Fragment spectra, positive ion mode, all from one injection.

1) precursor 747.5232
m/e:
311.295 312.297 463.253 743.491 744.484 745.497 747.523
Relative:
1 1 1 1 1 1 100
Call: Best ion formula, uncertain: C38H76NaO12+. A better scan would help confirm this. RT 7.9 min.

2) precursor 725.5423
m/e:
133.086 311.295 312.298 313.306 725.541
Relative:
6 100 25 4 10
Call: Best ion formula, uncertain: C38H77O12+. Another ion of the same compound would help confirm this. RT 7.9 min.
Peaks:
- 133.086: C6H13O3+
- 311.295: C20H39O2+
- 725.541: precursor

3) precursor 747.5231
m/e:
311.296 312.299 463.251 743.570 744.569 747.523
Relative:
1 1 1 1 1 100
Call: [M+Na]+ of C38H76O12; a weak lead is CCCCCCCCCCCCCCCCCC(=O)OCCOCCOCCOCCOCCOCCOCCOCCOCCOCCO or something close to it. RT 7.9 min.

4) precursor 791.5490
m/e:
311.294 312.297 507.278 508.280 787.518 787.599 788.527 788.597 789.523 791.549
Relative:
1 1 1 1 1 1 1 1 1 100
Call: Ion formula C40H80NaO13+; adduct and structure open. Another ion of the same compound would help confirm this. RT 7.9 min.

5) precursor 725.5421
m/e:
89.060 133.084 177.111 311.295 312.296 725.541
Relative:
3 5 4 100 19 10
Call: Best ion formula, uncertain: C38H77O12+. Another ion of the same compound would help confirm this. RT 7.9 min.
Peaks:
- 311.295: C20H39O2+
- 725.541: precursor

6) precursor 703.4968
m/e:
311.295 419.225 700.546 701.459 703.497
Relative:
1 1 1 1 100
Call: C36H72NaO11+; most likely C36H72O11 as [M+Na]+. No structure assigned. A better scan would help confirm this. RT 7.9 min.
Peaks:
- 311.295: C20H39O2+
- 419.225: C18H36NaO9+
- 703.497: precursor
Structure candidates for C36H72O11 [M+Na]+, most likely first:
- CCCCCCCCCCCCCCCCCC(=O)OCCOCCOCCOCCOCCOCCOCCOCCOCCO (32%)
- other (68%)

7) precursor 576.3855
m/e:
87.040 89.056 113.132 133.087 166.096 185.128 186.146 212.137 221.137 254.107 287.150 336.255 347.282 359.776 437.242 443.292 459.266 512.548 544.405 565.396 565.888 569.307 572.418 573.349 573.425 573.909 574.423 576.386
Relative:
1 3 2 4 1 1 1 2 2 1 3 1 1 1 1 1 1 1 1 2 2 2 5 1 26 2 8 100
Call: Low-mass fragments fit 133.087 C6H13O3+, 113.132 C8H17+. Possible markers: 133.087 (polyethylene glycol unit). RT 8.0 min.

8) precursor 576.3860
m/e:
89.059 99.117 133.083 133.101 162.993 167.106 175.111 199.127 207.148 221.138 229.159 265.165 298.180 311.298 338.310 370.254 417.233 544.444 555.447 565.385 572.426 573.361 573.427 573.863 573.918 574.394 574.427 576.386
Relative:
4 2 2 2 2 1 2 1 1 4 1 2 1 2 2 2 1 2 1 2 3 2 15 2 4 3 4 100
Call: Low-mass fragments fit 133.101 C10H13+, 99.117 C7H15+, 89.059 C4H9O2+. Possible markers: 89.059 (polyethylene glycol unit). RT 8.1 min.

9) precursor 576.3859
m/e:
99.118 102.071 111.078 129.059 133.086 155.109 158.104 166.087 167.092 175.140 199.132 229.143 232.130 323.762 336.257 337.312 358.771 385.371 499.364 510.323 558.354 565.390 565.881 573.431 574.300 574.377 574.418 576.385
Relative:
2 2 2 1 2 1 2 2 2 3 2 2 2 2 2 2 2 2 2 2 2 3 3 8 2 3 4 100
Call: Low-mass fragments fit 166.087 C9H12NO2+, 133.086 C6H13O3+. Possible markers: 133.086 (polyethylene glycol unit). RT 8.1 min.

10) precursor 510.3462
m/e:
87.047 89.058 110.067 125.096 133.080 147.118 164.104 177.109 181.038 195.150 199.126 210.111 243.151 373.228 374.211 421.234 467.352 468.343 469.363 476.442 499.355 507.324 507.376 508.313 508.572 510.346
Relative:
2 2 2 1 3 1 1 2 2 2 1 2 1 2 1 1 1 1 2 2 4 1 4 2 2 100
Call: Best ion formula, uncertain: C25H54NO5P2+. A better scan would help confirm this. RT 8.1 min.

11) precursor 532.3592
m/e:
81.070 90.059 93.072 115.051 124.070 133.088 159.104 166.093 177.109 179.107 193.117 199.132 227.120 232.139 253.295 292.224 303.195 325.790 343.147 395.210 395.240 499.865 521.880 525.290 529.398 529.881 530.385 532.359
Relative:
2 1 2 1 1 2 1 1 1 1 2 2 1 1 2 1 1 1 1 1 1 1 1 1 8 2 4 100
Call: Low-mass fragments fit 115.051 C4H7N2O2+, 81.070 C6H9+. RT 8.1 min.

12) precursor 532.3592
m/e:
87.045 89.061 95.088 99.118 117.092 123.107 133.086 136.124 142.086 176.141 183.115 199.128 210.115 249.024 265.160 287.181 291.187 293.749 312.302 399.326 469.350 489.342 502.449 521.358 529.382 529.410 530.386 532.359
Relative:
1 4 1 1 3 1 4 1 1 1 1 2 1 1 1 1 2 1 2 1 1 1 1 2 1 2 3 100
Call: Low-mass fragments fit 142.086 C7H12NO2+, 133.086 C6H13O3+. Possible markers: 133.086 (polyethylene glycol unit). RT 8.1 min.

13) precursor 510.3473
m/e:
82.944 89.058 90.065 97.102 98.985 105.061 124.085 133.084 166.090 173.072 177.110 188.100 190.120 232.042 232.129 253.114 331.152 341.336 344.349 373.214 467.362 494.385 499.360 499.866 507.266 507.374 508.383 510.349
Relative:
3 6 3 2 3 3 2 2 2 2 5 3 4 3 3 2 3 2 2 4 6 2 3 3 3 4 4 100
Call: Best ion formula, uncertain: C25H54NO5P2+. A better scan would help confirm this. RT 8.1 min.

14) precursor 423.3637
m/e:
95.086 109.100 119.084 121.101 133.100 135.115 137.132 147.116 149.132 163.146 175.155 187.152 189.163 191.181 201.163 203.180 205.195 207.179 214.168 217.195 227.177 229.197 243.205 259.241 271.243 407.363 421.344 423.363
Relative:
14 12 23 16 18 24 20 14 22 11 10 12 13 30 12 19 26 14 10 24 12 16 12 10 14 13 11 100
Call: Ion formula C30H47O+; adduct and structure open. A better scan would help confirm this. RT 8.1 min.

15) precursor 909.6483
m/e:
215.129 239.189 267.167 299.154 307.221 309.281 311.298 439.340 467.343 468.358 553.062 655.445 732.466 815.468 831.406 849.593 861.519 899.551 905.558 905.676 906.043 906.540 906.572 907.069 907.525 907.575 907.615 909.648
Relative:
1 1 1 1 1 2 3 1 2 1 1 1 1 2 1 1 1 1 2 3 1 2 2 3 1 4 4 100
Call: Best ion formula, uncertain: C46H94NaO15+. Another ion of the same compound would help confirm this. RT 8.1 min.

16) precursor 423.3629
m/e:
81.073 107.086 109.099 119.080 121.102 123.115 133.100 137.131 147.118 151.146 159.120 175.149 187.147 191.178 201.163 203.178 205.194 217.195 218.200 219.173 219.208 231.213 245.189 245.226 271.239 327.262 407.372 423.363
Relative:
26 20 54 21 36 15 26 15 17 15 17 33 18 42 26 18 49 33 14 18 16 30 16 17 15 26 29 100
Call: Best ion formula, uncertain: C30H47O+. RT 8.1 min.

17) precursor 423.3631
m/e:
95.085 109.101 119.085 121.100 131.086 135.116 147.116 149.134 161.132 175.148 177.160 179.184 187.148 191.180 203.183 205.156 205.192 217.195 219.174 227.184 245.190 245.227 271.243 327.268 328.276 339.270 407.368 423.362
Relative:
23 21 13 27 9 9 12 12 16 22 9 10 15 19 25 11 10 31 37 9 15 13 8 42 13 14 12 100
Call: C30H47O+; most likely C30H46O as [M+H]+. No structure assigned. RT 8.1 min.
Peaks:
- 95.085: C7H11+
- 109.101: C8H13+
- 119.085: C9H11+
- 131.086: C10H11+
- 147.116: C11H15+
- 161.132: C12H17+
- 175.148: C13H19+
- 187.148: C14H19+
- 191.180: C14H23+
- 217.195: C16H25+
- 219.174: C15H23O+
- 245.190: C17H25O+
- 245.227: C18H29+
- 327.268: C23H35O+
- 328.276: C23H36O+•
- 423.362: precursor

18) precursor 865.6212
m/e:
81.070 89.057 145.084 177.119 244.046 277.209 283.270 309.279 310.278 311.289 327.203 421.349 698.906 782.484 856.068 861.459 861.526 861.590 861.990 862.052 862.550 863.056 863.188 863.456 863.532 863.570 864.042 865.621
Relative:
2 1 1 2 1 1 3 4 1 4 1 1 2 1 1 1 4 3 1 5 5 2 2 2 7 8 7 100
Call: Best ion formula, uncertain: C44H90NaO14+. Another ion of the same compound would help confirm this. RT 8.1 min.

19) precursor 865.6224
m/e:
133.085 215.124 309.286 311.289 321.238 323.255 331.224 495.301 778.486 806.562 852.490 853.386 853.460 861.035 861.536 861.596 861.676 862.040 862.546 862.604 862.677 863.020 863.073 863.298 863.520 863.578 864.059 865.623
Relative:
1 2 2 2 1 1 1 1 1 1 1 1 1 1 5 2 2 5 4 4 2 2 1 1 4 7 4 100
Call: Best ion formula, uncertain: C44H90NaO14+. Another ion of the same compound would help confirm this. RT 8.2 min.
